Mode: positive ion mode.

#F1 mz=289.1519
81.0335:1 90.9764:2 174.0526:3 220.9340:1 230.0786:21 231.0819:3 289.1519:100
Tentatively practolol, CC(=O)Nc1ccc(OCC(O)CNC(C)C)cc1 (C14H22N2O3, [M+Na]+). This scan alone may not settle the call. Confidence 0.67. Eluted at 0.7 min.
Structure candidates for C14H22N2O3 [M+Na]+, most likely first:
  practolol, CC(=O)Nc1ccc(OCC(O)CNC(C)C)cc1: 67%
  none of these: 33%
Assigned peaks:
  174.0526 C8H9NNaO2+ (C6H13NO lost)
  230.0786 C11H13NNaO3+ (C3H9N lost)
  289.1519 C14H22N2NaO3+ precursor

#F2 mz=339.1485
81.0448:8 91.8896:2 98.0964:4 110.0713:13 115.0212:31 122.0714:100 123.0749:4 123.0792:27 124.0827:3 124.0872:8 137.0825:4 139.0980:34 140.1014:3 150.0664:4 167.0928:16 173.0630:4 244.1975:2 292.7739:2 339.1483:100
Small ions: 167.0928 C7H11N4O+, 139.0980 C6H11N4+, 124.0872 C6H10N3+, 122.0714 C6H8N3+, 110.0713 C5H8N3+, 81.0448 C4H5N2+. Formula candidates: C15H23N4O3S+ 0.26. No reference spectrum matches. Eluted at 0.6 min.

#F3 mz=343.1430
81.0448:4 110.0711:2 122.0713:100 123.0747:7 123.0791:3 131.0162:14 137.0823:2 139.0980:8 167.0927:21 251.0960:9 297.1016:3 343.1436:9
Small ions: 167.0927 C7H11N4O+, 139.0980 C6H11N4+, 122.0713 C6H8N3+. Formula candidates: C14H23N4O4S+ 0.40; C17H20ClN6+ 0.19. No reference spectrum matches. Eluted at 0.5 min.

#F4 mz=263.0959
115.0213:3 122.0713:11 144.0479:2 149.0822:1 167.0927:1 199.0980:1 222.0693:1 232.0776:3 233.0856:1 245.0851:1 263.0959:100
Likely Thiochrome, CC1=C(CCO)SC2=Nc3nc(C)ncc3CN21 (C12H14N4OS, [M+H]+). Class: Diazines. Confidence 0.87. Eluted at 0.5 min.
Structure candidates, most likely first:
  Thiochrome, CC1=C(CCO)SC2=Nc3nc(C)ncc3CN21 as [M+H]+: 87%
  CC1=NC(=N)C(=C[n+]2csc(CCO)c2C)C=N1 as [M]+: 10%
  none of these: 3%
Assigned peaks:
  115.0213 C5H7OS+ (C7H8N4 lost)
  122.0713 C6H8N3+ (C6H7NOS lost)
  144.0479 C6H10NOS+ (C6H5N3 lost)
  149.0822 C7H9N4+ (C5H6OS lost)
  167.0927 C7H11N4O+ (C5H4S lost)
  199.0980 C11H11N4+ (CH4OS lost)
  222.0693 C10H12N3OS+ (C2H3N lost)
  232.0776 C11H12N4S+•
  233.0856 C11H13N4S+ (CH2O lost)
  245.0851 C12H13N4S+ (H2O lost)
  263.0959 C12H15N4OS+ precursor

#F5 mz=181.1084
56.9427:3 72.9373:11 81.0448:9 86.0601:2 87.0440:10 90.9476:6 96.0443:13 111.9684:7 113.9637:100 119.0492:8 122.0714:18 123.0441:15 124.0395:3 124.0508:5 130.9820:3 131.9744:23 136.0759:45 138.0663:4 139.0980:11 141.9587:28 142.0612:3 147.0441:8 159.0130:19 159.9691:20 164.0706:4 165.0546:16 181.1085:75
Best ion formula, uncertain: C8H13N4O+. The call may need more than this one scan. Eluted at 0.3 min.

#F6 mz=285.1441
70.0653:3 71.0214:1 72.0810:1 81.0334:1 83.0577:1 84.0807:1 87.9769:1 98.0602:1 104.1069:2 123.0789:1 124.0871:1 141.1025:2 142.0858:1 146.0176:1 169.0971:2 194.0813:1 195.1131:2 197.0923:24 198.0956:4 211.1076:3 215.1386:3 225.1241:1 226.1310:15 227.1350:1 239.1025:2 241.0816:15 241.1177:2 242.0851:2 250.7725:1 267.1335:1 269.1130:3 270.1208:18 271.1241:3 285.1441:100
Likely Palythene, CC=CN=C1CC(O)(CO)CC(NCC(=O)O)=C1OC (C13H20N2O5, [M+H]+). Confidence 0.71. Eluted at 0.5 min.
Structure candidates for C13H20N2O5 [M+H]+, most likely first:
  Palythene, CC=CN=C1CC(O)(CO)CC(NCC(=O)O)=C1OC: 71%
  COC1=C(NCC(=O)O)CCCCCC1=NCC(=O)O: 4%
  none of these: 25%
Assigned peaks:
  70.0653 C4H8N+
  72.0810 C4H10N+
  84.0807 C5H10N+
  98.0602 C5H8NO+ (C8H13NO4 lost)
  104.1069 C5H14NO+ (C8H7NO4 lost)
  141.1025 C7H13N2O+ (C6H8O4 lost)
  169.0971 C8H13N2O2+ (C5H8O3 lost)
  194.0813 C10H12NO3+ (C3H9NO2 lost)
  195.1131 C10H15N2O2+ (C3H6O3 lost)
  197.0923 C9H13N2O3+ (C4H8O2 lost)
  211.1076 C10H15N2O3+ (C3H6O2 lost)
  215.1386 C10H19N2O3+ (C3H2O2 lost)
  226.1310 C11H18N2O3+•
  239.1025 C11H15N2O4+ (C2H6O lost)
  241.0816 C10H13N2O5+ (C3H8 lost)
  241.1177 C11H17N2O4+ (C2H4O lost)
  267.1335 C13H19N2O4+ (H2O lost)
  269.1130 C12H17N2O5+ (CH4 lost)
  270.1208 C12H18N2O5+•
  285.1441 C13H21N2O5+ precursor

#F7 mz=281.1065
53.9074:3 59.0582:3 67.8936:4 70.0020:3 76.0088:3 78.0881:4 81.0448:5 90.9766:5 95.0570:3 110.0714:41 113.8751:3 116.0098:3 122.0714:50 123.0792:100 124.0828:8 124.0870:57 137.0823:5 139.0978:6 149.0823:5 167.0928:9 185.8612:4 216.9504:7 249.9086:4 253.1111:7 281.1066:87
Formula candidates: C12H17N4O2S+ 0.71. Top candidate: [M+H]+ of C12H16N4O2S. Assuming C12H17N4O2S+: peaks explained: 253.1111 C11H17N4OS+, 167.0928 C7H11N4O+, 149.0823 C7H9N4+, 139.0978 C6H11N4+, 137.0823 C6H9N4+, 124.0870 C6H10N3+, 122.0714 C6H8N3+, 110.0714 C5H8N3+, 81.0448 C4H5N2+. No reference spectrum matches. Eluted at 1.1 min.

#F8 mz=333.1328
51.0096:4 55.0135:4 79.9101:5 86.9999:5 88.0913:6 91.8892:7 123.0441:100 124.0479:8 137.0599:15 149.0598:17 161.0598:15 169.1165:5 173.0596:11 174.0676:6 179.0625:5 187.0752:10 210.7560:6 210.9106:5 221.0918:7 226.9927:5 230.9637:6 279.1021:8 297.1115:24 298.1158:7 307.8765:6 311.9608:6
Ion C18H21O6+, likely [M+H]+ of C18H20O6; structure open. Confidence 0.80. Eluted at 0.9 min.
Structure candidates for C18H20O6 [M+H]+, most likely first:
  OCC1C(Cc2ccc(O)c(O)c2)COC1c1ccc(O)c(O)c1 (in silico): 9%
  OCC(=Cc1ccc(O)c(O)c1)C(CO)Cc1ccc(O)c(O)c1: 6%
  none of these: 85%
Assigned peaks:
  123.0441 C7H7O2+
  137.0599 C8H9O2+ (C10H12O4 lost)
  149.0598 C9H9O2+ (C9H12O4 lost)
  161.0598 C10H9O2+ (C8H12O4 lost)
  173.0596 C11H9O2+ (C7H12O4 lost)
  187.0752 C12H11O2+ (C6H10O4 lost)
  279.1021 C18H15O3+ (3 H2O lost)
  297.1115 C18H17O4+ (2 H2O lost)

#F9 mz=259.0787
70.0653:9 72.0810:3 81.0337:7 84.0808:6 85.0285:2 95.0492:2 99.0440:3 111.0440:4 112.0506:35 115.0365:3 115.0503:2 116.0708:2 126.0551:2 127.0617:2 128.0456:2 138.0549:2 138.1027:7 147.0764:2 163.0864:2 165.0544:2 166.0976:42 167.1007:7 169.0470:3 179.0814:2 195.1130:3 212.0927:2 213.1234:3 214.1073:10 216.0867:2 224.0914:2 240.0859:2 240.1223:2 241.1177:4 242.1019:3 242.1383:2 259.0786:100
Small ions: 166.0976 C8H12N3O+, 138.0549 C7H8NO2+, 126.0551 C6H8NO2+, 115.0503 C4H7N2O2+, 112.0506 C4H6N3O+, 99.0440 C5H7O2+, 84.0808 C5H10N+, 81.0337 C5H5O+, 72.0810 C4H10N+, 70.0653 C4H8N+. Formula: undetermined. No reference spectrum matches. Eluted at 0.3 min.

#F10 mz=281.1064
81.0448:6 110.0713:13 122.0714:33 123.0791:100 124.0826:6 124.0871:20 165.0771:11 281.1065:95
Tentatively Cc1ncc(Cn2c(C)c(CCO)sc2=O)c(N)n1 (C12H16N4O2S, [M+H]+). Confidence 0.64. Eluted at 0.6 min.
Structure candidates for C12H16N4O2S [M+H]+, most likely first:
  Cc1ncc(Cn2c(C)c(CCO)sc2=O)c(N)n1: 64%
  none of these: 36%
Assigned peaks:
  81.0448 C4H5N2+
  110.0713 C5H8N3+ (C7H9NO2S lost)
  122.0714 C6H8N3+ (C6H9NO2S lost)
  123.0791 C6H9N3+•
  124.0871 C6H10N3+ (C6H7NO2S lost)
  165.0771 C7H9N4O+ (C5H8OS lost)
  281.1065 C12H17N4O2S+ precursor

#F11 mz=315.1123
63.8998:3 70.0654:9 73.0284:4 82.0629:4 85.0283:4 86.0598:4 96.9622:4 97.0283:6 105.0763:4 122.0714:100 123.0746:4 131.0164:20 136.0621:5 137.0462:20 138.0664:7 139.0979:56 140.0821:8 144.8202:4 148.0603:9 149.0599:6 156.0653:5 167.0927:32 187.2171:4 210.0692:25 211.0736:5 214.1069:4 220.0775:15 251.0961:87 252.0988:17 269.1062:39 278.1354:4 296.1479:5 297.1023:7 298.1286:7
Losses from the precursor: CH2O2 to 269.1062, CH2O2 + H2O to 251.0961. Formula candidates: C12H19N4O4S+ 0.59. Top candidate: [M+H]+ of C12H18N4O4S. Assuming C12H19N4O4S+: fragment formulas: 297.1023 C12H17N4O3S+, 269.1062 C11H17N4O2S+, 251.0961 C11H15N4OS+, 214.1069 C10H16NO4+, 210.0692 C9H12N3OS+, 167.0927 C7H11N4O+, 156.0653 C7H10NO3+, 149.0599 C9H9O2+, 148.0603 C5H10NO4+, 140.0821 C6H10N3O+, 139.0979 C6H11N4+, 138.0664 C6H8N3O+, 137.0462 C5H5N4O+, 131.0164 C5H7O2S+, 122.0714 C6H8N3+, 97.0283 C5H5O2+, 86.0598 C4H8NO+, 85.0283 C4H5O2+, 73.0284 C3H5O2+, 70.0654 C4H8N+. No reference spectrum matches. Eluted at 0.4 min.

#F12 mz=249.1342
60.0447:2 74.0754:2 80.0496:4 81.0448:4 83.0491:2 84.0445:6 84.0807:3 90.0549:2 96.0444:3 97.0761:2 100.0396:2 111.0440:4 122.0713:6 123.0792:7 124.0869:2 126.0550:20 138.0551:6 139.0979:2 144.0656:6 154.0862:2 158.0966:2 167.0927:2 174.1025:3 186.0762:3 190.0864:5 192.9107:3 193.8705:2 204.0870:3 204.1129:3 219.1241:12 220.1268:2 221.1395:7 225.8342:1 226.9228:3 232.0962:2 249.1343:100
Ion formula C12H17N4O2+; adduct and structure open. This scan alone may not settle the call. Confidence 0.95. Eluted at 0.4 min.
Assigned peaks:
  60.0447 C2H6NO+ (C10H11N3O lost)
  80.0496 C5H6N+ (C7H11N3O2 lost)
  81.0448 C4H5N2+ (C8H12N2O2 lost)
  83.0491 C5H7O+ (C7H10N4O lost)
  84.0445 C4H6NO+ (C8H11N3O lost)
  84.0807 C5H10N+ (C7H7N3O2 lost)
  90.0549 C3H8NO2+ (C9H9N3 lost)
  96.0444 C5H6NO+ (C7H11N3O lost)
  97.0761 C5H9N2+ (C7H8N2O2 lost)
  100.0396 C4H6NO2+ (C8H11N3 lost)
  111.0440 C6H7O2+ (C6H10N4 lost)
  122.0713 C6H8N3+ (C6H9NO2 lost)
  123.0792 C6H9N3+•
  124.0869 C6H10N3+ (C6H7NO2 lost)
  126.0550 C6H8NO2+ (C6H9N3 lost)
  138.0551 C7H8NO2+ (C5H9N3 lost)
  139.0979 C6H11N4+ (C6H6O2 lost)
  154.0862 C8H12NO2+ (C4H5N3 lost)
  158.0966 C11H12N+ (CH5N3O2 lost)
  167.0927 C7H11N4O+ (C5H6O lost)
  174.1025 C10H12N3+ (C2H5NO2 lost)
  190.0864 C11H12NO2+ (CH5N3 lost)
  204.1129 C11H14N3O+ (CH3NO lost)
  219.1241 C11H15N4O+ (CH2O lost)
  249.1343 C12H17N4O2+ precursor

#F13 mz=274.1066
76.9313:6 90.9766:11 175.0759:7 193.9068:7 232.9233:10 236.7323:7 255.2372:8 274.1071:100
Best ion formula, uncertain: C15H16NO4+. This scan alone may not settle the call. Eluted at 0.8 min.

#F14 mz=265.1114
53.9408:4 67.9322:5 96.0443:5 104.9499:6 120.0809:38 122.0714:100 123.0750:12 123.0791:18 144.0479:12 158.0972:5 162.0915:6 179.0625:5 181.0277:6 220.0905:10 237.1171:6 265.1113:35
Ion formula C12H17N4OS+; adduct and structure open. This scan alone may not settle the call. Confidence 0.96. Eluted at 1.5 min.
Assigned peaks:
  96.0443 C5H6NO+ (C7H11N3S lost)
  120.0809 C8H10N+ (C4H7N3OS lost)
  122.0714 C6H8N3+ (C6H9NOS lost)
  123.0791 C6H9N3+•
  144.0479 C6H10NOS+ (C6H7N3 lost)
  158.0972 C11H12N+ (CH5N3OS lost)
  162.0915 C10H12NO+ (C2H5N3S lost)
  220.0905 C11H14N3S+ (CH3NO lost)
  237.1171 C11H17N4S+ (CO lost)
  265.1113 C12H17N4OS+ precursor

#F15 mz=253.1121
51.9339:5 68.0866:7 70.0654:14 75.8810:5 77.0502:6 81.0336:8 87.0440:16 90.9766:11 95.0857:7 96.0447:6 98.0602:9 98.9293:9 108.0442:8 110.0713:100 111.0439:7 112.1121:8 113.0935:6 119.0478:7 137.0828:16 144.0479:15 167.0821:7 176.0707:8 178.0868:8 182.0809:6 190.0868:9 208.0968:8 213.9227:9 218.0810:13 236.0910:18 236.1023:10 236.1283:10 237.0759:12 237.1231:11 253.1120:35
Small ions: 112.1121 C7H14N+, 110.0713 C5H8N3+, 108.0442 C6H6NO+, 98.0602 C5H8NO+, 96.0447 C5H6NO+, 95.0857 C7H11+, 87.0440 C4H7O2+, 81.0336 C5H5O+, 70.0654 C4H8N+. Formula: undetermined. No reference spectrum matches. Eluted at 0.5 min.

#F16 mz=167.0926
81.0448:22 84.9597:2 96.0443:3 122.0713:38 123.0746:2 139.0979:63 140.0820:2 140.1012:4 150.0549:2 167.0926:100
Tentatively 4-amino-5-formamidomethyl-2-methylpyrimidine, Cc1ncc(CNC=O)c(N)n1 (C7H10N4O, [M+H]+). Confidence 0.65. Eluted at 0.3 min.
Structure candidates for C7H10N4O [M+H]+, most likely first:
  4-amino-5-formamidomethyl-2-methylpyrimidine, Cc1ncc(CNC=O)c(N)n1: 65%
  none of these: 35%
Assigned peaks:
  81.0448 C4H5N2+ (C3H6N2O lost)
  96.0443 C5H6NO+ (C2H5N3 lost)
  122.0713 C6H8N3+ (CH3NO lost)
  139.0979 C6H11N4+ (CO lost)
  167.0926 C7H11N4O+ precursor

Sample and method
Sample origin: Homo sapiens
Acquired on: Q Exactive
Sample metadata: method: positive mode, Q Exactive; material: stool; clinical group: schizophrenia
Project: Schizophrenia and aging study
